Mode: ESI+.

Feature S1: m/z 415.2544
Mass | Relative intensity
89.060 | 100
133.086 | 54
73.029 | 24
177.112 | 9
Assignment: Likely Nonaethylene glycol, OCCOCCOCCOCCOCCOCCOCCOCCOCCO (C18H38O10, [M+H]+). Class: Organooxygen compounds. Elutes at 0.1 min.
Fragment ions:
- 73.029 = C3H5O2+
- 89.060 = C4H9O2+
- 177.112 = C8H17O4+
Possible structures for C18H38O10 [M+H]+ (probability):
- Nonaethylene glycol, OCCOCCOCCOCCOCCOCCOCCOCCOCCO: 0.85
- other: 0.15

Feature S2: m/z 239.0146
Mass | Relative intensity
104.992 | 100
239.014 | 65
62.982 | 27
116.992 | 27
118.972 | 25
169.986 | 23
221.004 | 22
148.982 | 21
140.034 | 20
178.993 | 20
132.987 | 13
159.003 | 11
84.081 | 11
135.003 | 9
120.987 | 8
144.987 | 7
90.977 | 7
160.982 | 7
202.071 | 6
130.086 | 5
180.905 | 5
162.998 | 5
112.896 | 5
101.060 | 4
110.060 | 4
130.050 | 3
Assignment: Precursor loses H2O to 221.004, C2H4O2 to 178.993, C6H8O6 to 62.982. No formula scored well. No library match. Elutes at 0.3 min.

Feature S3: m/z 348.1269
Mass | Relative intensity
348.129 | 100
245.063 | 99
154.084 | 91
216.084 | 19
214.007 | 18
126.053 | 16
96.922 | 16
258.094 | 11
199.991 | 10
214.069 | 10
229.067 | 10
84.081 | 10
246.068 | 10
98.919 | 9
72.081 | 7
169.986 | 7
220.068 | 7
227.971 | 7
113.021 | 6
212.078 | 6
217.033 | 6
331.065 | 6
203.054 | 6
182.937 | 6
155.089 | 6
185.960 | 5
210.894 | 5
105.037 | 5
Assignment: Precursor loses C5H8O4 to 216.084. Small ions: 84.081 C5H10N+, 72.081 C4H10N+. Candidate ion formulas, none certain: C12H23NNaO9+, score 0.17. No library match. Elutes at 0.3 min.

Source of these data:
Organism: Mus musculus
Acquired on: Q Exactive
Strain: C57BL/6N
Material: feces
Method: C18 UHPLC, Q Exactive, positive mode
Data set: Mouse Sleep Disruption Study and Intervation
Tags: Sleep Disruption
Repository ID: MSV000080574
